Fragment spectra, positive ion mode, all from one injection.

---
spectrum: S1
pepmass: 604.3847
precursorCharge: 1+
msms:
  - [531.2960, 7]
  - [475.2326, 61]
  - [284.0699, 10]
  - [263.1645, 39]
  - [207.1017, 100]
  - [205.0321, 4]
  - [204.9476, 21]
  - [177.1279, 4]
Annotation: Likely Cc1cc(CCC(=O)OCCOCCOCCOC(=O)CCc2cc(C)c(O)c(C(C)(C)C)c2)cc(C(C)(C)C)c1O (C34H50O8, [M+NH4]+). (p = 0.79). Retention 19.9 min.
Peaks:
- 531.2960 C30H43O8+
- 475.2326 C26H35O8+
- 263.1645 C16H23O3+ from *CCOC(=O)CCc1cc(C)c(O)c(C(C)(C)C)c1
- 207.1017 C12H15O3+
- 177.1279 C12H17O+ from *Cc1cc(C)c(O)c(C(C)(C)C)c1
Structure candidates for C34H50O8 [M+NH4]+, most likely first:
- Cc1cc(CCC(=O)OCCOCCOCCOC(=O)CCc2cc(C)c(O)c(C(C)(C)C)c2)cc(C(C)(C)C)c1O 79%
- none of these 21%

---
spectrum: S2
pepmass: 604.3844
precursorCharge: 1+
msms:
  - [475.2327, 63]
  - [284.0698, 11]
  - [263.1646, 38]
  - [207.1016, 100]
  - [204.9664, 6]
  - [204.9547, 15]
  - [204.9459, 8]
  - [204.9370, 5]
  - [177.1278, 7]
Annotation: Likely Cc1cc(CCC(=O)OCCOCCOCCOC(=O)CCc2cc(C)c(O)c(C(C)(C)C)c2)cc(C(C)(C)C)c1O (C34H50O8, [M+NH4]+). (p = 0.78). Retention 21.0 min.
Peaks:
- 475.2327 C26H35O8+
- 263.1646 C16H23O3+ from *CCOC(=O)CCc1cc(C)c(O)c(C(C)(C)C)c1
- 207.1016 C12H15O3+
- 177.1278 C12H17O+ from *Cc1cc(C)c(O)c(C(C)(C)C)c1
Structure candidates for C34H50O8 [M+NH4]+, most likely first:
- Cc1cc(CCC(=O)OCCOCCOCCOC(=O)CCc2cc(C)c(O)c(C(C)(C)C)c2)cc(C(C)(C)C)c1O 78%
- none of these 22%

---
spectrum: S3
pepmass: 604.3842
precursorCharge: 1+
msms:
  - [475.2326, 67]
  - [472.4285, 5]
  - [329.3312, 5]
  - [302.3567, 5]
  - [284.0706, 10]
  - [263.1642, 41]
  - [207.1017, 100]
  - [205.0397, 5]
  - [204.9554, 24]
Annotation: [M+NH4]+ of C34H50O8; a weak lead is Cc1cc(CCC(=O)OCCOCCOCCOC(=O)CCc2cc(C)c(O)c(C(C)(C)C)c2)cc(C(C)(C)C)c1O or something close to it. This spectrum alone may not be enough to confirm it. (p = 0.55). Retention 21.5 min.
Peaks:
- 475.2326 C26H35O8+
- 263.1642 C16H23O3+
- 207.1017 C12H15O3+
Structure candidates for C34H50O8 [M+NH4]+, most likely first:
- Cc1cc(CCC(=O)OCCOCCOCCOC(=O)CCc2cc(C)c(O)c(C(C)(C)C)c2)cc(C(C)(C)C)c1O 44%
- none of these 56%

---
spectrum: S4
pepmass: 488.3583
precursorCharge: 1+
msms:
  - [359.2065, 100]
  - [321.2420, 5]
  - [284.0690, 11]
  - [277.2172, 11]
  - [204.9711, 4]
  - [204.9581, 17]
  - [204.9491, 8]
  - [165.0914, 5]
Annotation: [M+NH4]+ of C26H46O7; a weak lead is CC(C)(C)CC(C)(C)c1ccc(OCCOCCOCCOCCOCCOCCO)cc1 or something close to it. (p = 0.51). Retention 21.6 min.
Peaks:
- 359.2065 C18H31O7+
- 165.0914 C10H13O2+
Structure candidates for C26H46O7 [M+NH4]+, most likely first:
- CC(C)(C)CC(C)(C)c1ccc(OCCOCCOCCOCCOCCOCCO)cc1 35%
- none of these 65%

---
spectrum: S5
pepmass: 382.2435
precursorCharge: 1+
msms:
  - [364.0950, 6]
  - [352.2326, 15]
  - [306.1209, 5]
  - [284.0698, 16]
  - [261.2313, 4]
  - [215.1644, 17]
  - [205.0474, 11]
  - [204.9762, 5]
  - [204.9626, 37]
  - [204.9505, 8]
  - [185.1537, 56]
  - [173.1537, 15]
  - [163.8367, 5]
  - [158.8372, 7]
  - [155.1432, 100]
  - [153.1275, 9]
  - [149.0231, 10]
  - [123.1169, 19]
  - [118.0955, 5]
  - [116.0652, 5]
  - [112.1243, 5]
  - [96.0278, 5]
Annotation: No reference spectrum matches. Formula: undetermined. Mass differences fit CH2O to 352.2326. Fragments with one fitting formula: 173.1537 C10H21O2+, 155.1432 C10H19O+, 153.1275 C10H17O+, 123.1169 C9H15+. Retention 22.1 min.

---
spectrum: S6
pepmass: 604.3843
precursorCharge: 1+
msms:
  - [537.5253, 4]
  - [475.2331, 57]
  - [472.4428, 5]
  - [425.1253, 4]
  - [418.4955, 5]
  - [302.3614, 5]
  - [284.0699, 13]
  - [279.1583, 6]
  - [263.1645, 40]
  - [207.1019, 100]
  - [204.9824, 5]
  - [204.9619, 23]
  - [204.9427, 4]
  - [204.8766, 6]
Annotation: [M+NH4]+ of C34H50O8; a weak lead is Cc1cc(CCC(=O)OCCOCCOCCOC(=O)CCc2cc(C)c(O)c(C(C)(C)C)c2)cc(C(C)(C)C)c1O or something close to it. This spectrum alone may not be enough to confirm it. (p = 0.53). Retention 22.1 min.
Peaks:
- 475.2331 C26H35O8+
- 279.1583 C16H23O4+
- 263.1645 C16H23O3+
- 207.1019 C12H15O3+
Structure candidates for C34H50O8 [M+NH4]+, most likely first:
- Cc1cc(CCC(=O)OCCOCCOCCOC(=O)CCc2cc(C)c(O)c(C(C)(C)C)c2)cc(C(C)(C)C)c1O 37%
- none of these 63%

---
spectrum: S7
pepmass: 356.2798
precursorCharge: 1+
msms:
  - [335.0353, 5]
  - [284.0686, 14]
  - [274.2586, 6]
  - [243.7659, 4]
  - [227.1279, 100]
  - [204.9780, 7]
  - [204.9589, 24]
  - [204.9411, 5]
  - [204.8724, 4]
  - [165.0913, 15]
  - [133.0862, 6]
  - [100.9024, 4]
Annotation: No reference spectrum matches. Candidate ion formulas, none certain: C20H38NO4+ (31% of fragment height). Fragments with one fitting formula: 133.0862 C6H13O3+. Retention 22.2 min.

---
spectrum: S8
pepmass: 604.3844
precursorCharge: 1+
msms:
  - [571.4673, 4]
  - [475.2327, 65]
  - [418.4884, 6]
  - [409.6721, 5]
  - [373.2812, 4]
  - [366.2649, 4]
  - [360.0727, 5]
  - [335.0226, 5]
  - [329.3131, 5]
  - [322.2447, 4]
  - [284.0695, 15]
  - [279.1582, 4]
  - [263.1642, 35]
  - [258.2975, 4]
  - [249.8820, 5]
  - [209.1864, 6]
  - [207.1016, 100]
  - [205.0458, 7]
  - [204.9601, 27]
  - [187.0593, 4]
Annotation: Likely Cc1cc(CCC(=O)OCCOCCOCCOC(=O)CCc2cc(C)c(O)c(C(C)(C)C)c2)cc(C(C)(C)C)c1O (C34H50O8, [M+NH4]+). Likely class: Benzene and substituted derivatives. (p = 0.77). Retention 22.7 min.
Peaks:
- 475.2327 C26H35O8+
- 366.2649 C21H36NO4+
- 279.1582 C16H23O4+ from *OCCOC(=O)CCc1cc(C)c(O)c(C(C)(C)C)c1
- 263.1642 C16H23O3+ from *CCOC(=O)CCc1cc(C)c(O)c(C(C)(C)C)c1
- 207.1016 C12H15O3+
- 187.0593 C8H11O5+
Structure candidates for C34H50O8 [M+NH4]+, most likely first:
- Cc1cc(CCC(=O)OCCOCCOCCOC(=O)CCc2cc(C)c(O)c(C(C)(C)C)c2)cc(C(C)(C)C)c1O 77%
- none of these 23%

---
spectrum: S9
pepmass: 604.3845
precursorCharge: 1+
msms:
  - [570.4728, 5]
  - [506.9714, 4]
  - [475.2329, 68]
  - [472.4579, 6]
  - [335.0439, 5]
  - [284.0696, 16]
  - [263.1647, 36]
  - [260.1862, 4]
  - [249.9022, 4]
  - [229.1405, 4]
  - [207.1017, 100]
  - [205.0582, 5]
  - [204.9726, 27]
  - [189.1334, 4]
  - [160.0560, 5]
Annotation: Likely Cc1cc(CCC(=O)OCCOCCOCCOC(=O)CCc2cc(C)c(O)c(C(C)(C)C)c2)cc(C(C)(C)C)c1O (C34H50O8, [M+NH4]+). (p = 0.78). Retention 23.8 min.
Peaks:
- 475.2329 C26H35O8+
- 263.1647 C16H23O3+ from *CCOC(=O)CCc1cc(C)c(O)c(C(C)(C)C)c1
- 260.1862 C13H26NO4+
- 207.1017 C12H15O3+
Structure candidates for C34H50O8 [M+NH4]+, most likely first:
- Cc1cc(CCC(=O)OCCOCCOCCOC(=O)CCc2cc(C)c(O)c(C(C)(C)C)c2)cc(C(C)(C)C)c1O 78%
- none of these 22%

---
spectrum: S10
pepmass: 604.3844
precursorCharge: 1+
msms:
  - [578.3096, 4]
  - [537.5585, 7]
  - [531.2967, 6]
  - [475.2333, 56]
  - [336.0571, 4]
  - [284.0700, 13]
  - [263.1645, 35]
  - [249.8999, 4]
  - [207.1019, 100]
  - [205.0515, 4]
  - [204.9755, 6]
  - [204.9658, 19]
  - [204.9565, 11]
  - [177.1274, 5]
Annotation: Likely Cc1cc(CCC(=O)OCCOCCOCCOC(=O)CCc2cc(C)c(O)c(C(C)(C)C)c2)cc(C(C)(C)C)c1O (C34H50O8, [M+NH4]+). (p = 0.79). Retention 24.4 min.
Peaks:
- 531.2967 C30H43O8+
- 475.2333 C26H35O8+
- 263.1645 C16H23O3+ from *CCOC(=O)CCc1cc(C)c(O)c(C(C)(C)C)c1
- 207.1019 C12H15O3+
- 177.1274 C12H17O+ from *Cc1cc(C)c(O)c(C(C)(C)C)c1
Structure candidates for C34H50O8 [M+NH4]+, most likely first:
- Cc1cc(CCC(=O)OCCOCCOCCOC(=O)CCc2cc(C)c(O)c(C(C)(C)C)c2)cc(C(C)(C)C)c1O 79%
- none of these 21%

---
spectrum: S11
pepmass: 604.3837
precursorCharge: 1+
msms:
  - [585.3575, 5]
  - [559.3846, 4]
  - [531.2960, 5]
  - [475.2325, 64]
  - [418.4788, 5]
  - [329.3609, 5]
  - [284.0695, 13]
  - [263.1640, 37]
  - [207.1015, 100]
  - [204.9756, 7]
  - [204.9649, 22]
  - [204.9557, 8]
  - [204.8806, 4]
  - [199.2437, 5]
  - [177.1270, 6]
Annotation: Likely Cc1cc(CCC(=O)OCCOCCOCCOC(=O)CCc2cc(C)c(O)c(C(C)(C)C)c2)cc(C(C)(C)C)c1O (C34H50O8, [M+NH4]+). (p = 0.78). Retention 24.9 min.
Peaks:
- 531.2960 C30H43O8+
- 475.2325 C26H35O8+
- 263.1640 C16H23O3+ from *CCOC(=O)CCc1cc(C)c(O)c(C(C)(C)C)c1
- 207.1015 C12H15O3+
- 177.1270 C12H17O+ from *Cc1cc(C)c(O)c(C(C)(C)C)c1
Structure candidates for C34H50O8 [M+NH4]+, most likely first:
- Cc1cc(CCC(=O)OCCOCCOCCOC(=O)CCc2cc(C)c(O)c(C(C)(C)C)c2)cc(C(C)(C)C)c1O 78%
- none of these 22%

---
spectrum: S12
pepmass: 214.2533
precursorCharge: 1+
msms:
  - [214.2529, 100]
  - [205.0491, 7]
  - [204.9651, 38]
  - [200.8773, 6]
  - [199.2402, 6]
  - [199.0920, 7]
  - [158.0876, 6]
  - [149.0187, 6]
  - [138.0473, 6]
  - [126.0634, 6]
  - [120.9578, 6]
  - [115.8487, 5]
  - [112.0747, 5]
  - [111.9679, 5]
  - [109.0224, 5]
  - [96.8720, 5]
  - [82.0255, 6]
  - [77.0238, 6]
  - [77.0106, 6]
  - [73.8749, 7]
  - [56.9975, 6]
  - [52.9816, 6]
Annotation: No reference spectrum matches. Formula: undetermined. Retention 25.3 min.

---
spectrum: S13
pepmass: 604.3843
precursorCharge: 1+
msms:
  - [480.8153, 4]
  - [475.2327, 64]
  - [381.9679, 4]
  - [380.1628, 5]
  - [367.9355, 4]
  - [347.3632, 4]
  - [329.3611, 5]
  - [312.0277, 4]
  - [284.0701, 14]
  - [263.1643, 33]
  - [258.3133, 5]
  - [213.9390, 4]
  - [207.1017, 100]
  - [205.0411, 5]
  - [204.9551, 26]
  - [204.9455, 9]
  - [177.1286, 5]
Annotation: [M+NH4]+ of C34H50O8; a weak lead is Cc1cc(CCC(=O)OCCOCCOCCOC(=O)CCc2cc(C)c(O)c(C(C)(C)C)c2)cc(C(C)(C)C)c1O or something close to it. This spectrum alone may not be enough to confirm it. (p = 0.52). Retention 26.6 min.
Peaks:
- 475.2327 C26H35O8+
- 263.1643 C16H23O3+
- 207.1017 C12H15O3+
Structure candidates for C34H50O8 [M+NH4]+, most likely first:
- Cc1cc(CCC(=O)OCCOCCOCCOC(=O)CCc2cc(C)c(O)c(C(C)(C)C)c2)cc(C(C)(C)C)c1O 37%
- none of these 63%

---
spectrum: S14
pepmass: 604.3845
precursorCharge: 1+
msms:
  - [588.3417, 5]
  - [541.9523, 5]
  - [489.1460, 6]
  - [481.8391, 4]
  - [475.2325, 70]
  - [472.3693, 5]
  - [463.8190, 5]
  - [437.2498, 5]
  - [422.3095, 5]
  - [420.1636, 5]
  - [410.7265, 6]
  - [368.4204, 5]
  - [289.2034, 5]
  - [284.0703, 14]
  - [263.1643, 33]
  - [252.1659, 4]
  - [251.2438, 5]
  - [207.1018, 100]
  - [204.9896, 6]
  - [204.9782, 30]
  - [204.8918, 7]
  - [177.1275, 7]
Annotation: Likely Cc1cc(CCC(=O)OCCOCCOCCOC(=O)CCc2cc(C)c(O)c(C(C)(C)C)c2)cc(C(C)(C)C)c1O (C34H50O8, [M+NH4]+). (p = 0.77). Retention 27.1 min.
Peaks:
- 475.2325 C26H35O8+
- 263.1643 C16H23O3+ from *CCOC(=O)CCc1cc(C)c(O)c(C(C)(C)C)c1
- 207.1018 C12H15O3+
- 177.1275 C12H17O+ from *Cc1cc(C)c(O)c(C(C)(C)C)c1
Structure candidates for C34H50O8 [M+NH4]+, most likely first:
- Cc1cc(CCC(=O)OCCOCCOCCOC(=O)CCc2cc(C)c(O)c(C(C)(C)C)c2)cc(C(C)(C)C)c1O 77%
- none of these 23%

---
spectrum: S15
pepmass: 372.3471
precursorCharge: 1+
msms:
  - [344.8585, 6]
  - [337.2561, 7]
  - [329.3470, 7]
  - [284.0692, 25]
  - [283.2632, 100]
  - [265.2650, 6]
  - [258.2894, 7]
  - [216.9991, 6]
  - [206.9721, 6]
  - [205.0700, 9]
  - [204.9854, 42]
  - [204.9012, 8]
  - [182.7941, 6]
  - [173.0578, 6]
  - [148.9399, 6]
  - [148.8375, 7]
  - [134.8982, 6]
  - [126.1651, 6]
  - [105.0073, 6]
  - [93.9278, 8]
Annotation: Ion formula probably C22H46NO3+. (p = 0.55). Retention 27.3 min.
Peaks:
- 283.2632 C18H35O2+

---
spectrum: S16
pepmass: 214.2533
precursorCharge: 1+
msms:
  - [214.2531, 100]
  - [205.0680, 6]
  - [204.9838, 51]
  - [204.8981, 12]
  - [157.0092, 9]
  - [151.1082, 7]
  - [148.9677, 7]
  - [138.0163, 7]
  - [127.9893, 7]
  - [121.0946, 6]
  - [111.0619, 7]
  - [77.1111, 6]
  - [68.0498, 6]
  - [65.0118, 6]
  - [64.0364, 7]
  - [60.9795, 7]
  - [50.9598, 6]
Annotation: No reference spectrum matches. Formula: undetermined. Retention 28.2 min.

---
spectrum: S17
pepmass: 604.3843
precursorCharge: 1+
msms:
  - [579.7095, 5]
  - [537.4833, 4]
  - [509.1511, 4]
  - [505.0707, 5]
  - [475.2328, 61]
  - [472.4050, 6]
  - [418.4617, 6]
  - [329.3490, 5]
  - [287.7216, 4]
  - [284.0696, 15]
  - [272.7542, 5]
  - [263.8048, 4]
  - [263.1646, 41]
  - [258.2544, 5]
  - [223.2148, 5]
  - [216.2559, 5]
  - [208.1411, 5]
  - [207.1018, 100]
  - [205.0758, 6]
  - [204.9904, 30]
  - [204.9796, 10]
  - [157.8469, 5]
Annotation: [M+NH4]+ of C34H50O8; a weak lead is Cc1cc(CCC(=O)OCCOCCOCCOC(=O)CCc2cc(C)c(O)c(C(C)(C)C)c2)cc(C(C)(C)C)c1O or something close to it. This spectrum alone may not be enough to confirm it. (p = 0.54). Retention 29.4 min.
Peaks:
- 475.2328 C26H35O8+
- 263.1646 C16H23O3+
- 207.1018 C12H15O3+
Structure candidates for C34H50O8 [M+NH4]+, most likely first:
- Cc1cc(CCC(=O)OCCOCCOCCOC(=O)CCc2cc(C)c(O)c(C(C)(C)C)c2)cc(C(C)(C)C)c1O 37%
- none of these 63%

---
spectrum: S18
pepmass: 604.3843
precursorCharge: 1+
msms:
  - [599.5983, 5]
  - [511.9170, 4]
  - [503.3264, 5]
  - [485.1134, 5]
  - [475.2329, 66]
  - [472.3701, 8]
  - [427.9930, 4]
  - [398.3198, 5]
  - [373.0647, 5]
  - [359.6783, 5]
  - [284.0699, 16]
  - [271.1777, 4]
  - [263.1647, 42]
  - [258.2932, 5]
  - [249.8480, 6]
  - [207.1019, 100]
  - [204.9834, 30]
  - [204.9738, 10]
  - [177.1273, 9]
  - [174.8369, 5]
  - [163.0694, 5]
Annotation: Likely Cc1cc(CCC(=O)OCCOCCOCCOC(=O)CCc2cc(C)c(O)c(C(C)(C)C)c2)cc(C(C)(C)C)c1O (C34H50O8, [M+NH4]+). Likely class: Benzene and substituted derivatives. (p = 0.78). Retention 30.4 min.
Peaks:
- 475.2329 C26H35O8+
- 263.1647 C16H23O3+ from *CCOC(=O)CCc1cc(C)c(O)c(C(C)(C)C)c1
- 207.1019 C12H15O3+
- 177.1273 C12H17O+ from *Cc1cc(C)c(O)c(C(C)(C)C)c1
Structure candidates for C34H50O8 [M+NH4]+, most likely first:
- Cc1cc(CCC(=O)OCCOCCOCCOC(=O)CCc2cc(C)c(O)c(C(C)(C)C)c2)cc(C(C)(C)C)c1O 78%
- none of these 22%

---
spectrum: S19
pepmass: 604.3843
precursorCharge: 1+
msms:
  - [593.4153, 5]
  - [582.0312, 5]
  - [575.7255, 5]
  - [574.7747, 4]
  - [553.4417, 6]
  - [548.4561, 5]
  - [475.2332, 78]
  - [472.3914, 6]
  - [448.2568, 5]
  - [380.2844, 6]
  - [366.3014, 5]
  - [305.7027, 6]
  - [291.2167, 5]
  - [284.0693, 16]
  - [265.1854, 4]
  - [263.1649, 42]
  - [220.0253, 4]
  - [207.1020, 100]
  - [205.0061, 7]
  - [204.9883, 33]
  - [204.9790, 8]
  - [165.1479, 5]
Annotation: Likely Cc1cc(CCC(=O)OCCOCCOCCOC(=O)CCc2cc(C)c(O)c(C(C)(C)C)c2)cc(C(C)(C)C)c1O (C34H50O8, [M+NH4]+). (p = 0.77). Retention 31.1 min.
Peaks:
- 475.2332 C26H35O8+
- 291.2167 C15H31O5+
- 263.1649 C16H23O3+ from *CCOC(=O)CCc1cc(C)c(O)c(C(C)(C)C)c1
- 207.1020 C12H15O3+
Structure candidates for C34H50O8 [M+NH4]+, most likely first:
- Cc1cc(CCC(=O)OCCOCCOCCOC(=O)CCc2cc(C)c(O)c(C(C)(C)C)c2)cc(C(C)(C)C)c1O 77%
- none of these 23%

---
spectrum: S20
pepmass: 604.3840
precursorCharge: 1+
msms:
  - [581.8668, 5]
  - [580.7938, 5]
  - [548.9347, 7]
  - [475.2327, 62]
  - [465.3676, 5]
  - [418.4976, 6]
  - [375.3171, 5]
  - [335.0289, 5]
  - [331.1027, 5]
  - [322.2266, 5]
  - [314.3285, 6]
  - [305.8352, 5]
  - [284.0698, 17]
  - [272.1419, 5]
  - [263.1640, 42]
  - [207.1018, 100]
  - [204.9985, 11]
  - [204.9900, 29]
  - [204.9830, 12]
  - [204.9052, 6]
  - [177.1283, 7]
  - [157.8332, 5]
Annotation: [M+NH4]+ of C34H50O8; a weak lead is Cc1cc(CCC(=O)OCCOCCOCCOC(=O)CCc2cc(C)c(O)c(C(C)(C)C)c2)cc(C(C)(C)C)c1O or something close to it. This spectrum alone may not be enough to confirm it. (p = 0.58). Retention 31.6 min.
Peaks:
- 475.2327 C26H35O8+
- 263.1640 C16H23O3+
- 207.1018 C12H15O3+
- 204.9985 C6H5O8+
- 177.1283 C12H17O+
Structure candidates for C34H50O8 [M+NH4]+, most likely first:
- Cc1cc(CCC(=O)OCCOCCOCCOC(=O)CCc2cc(C)c(O)c(C(C)(C)C)c2)cc(C(C)(C)C)c1O 44%
- none of these 56%

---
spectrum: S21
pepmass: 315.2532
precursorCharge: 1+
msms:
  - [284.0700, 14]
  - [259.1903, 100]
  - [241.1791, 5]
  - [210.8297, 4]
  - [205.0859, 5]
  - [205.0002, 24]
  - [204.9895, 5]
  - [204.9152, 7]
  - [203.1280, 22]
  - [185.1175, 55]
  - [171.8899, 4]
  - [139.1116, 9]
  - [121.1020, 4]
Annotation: Ion formula probably C18H35O4+. This scan alone may not settle the call. (p = 0.88). Retention 32.6 min.
Peaks:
- 259.1903 C14H27O4+
- 241.1791 C14H25O3+
- 203.1280 C10H19O4+
- 185.1175 C10H17O3+
- 139.1116 C9H15O+
- 121.1020 C9H13+
Structure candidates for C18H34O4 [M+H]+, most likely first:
- Dibutyl sebacate, CCCCOC(=O)CCCCCCCCC(=O)OCCCC 36%
- none of these 64%

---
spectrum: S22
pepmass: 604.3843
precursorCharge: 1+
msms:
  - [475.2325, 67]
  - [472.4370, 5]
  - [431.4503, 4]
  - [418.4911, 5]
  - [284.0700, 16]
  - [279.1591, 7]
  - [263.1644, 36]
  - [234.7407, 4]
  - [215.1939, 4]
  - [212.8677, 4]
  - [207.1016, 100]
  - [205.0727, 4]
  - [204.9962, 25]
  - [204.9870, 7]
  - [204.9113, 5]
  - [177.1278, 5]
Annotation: Likely Cc1cc(CCC(=O)OCCOCCOCCOC(=O)CCc2cc(C)c(O)c(C(C)(C)C)c2)cc(C(C)(C)C)c1O (C34H50O8, [M+NH4]+). Likely class: Benzene and substituted derivatives. (p = 0.78). Retention 32.7 min.
Peaks:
- 475.2325 C26H35O8+
- 279.1591 C16H23O4+ from *OCCOC(=O)CCc1cc(C)c(O)c(C(C)(C)C)c1
- 263.1644 C16H23O3+ from *CCOC(=O)CCc1cc(C)c(O)c(C(C)(C)C)c1
- 207.1016 C12H15O3+
- 177.1278 C12H17O+ from *Cc1cc(C)c(O)c(C(C)(C)C)c1
Structure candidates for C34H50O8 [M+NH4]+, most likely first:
- Cc1cc(CCC(=O)OCCOCCOCCOC(=O)CCc2cc(C)c(O)c(C(C)(C)C)c2)cc(C(C)(C)C)c1O 78%
- none of these 22%

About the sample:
Species: Chlorella sorokiniana
MS platform: LTQ Orbitrap
Study design: Chlorella sorokiniana cultures were extracted with different organic solvents to compare the metabolites recovered. The design compares extraction solvents with two replicate extractions each.
Preparation in this study: Microalgal cultures extracted with ethyl acetate, methanol, butanol, butanol:dichloromethane (1:1) or acetonitrile; analysed by LC-MS on an LTQ Orbitrap.
Sample metadata: material: culture; extract: acetonitrile
Study: Thesis - Chapter 3: Extraction Solvent
